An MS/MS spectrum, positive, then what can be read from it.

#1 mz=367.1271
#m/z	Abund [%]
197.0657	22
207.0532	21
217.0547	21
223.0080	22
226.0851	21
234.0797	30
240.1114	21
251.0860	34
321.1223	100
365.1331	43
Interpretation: Tentative composition C20H19N2O5+. Much of the strong signal is not assigned to this ion. RT = 148 s

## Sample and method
Sample origin: Homo sapiens
MS platform: maXis
Preparation in this study: Moist swabs (50% ethanol) extracted in ethanol-water 1:1; reverse phase C18 LC, positive electrospray on a maXis Impact HD QTOF; amitriptyline as internal standard.
Sample: material: skin swab, palm; clinical group: healthy; method: C18 reverse phase, ESI positive, maXis Impact HD; extract: ethanol-water (1:1)
Study: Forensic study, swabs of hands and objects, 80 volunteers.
Tags: Forensic, Objects, Human habitat, Hands, Skin, Swab
MassIVE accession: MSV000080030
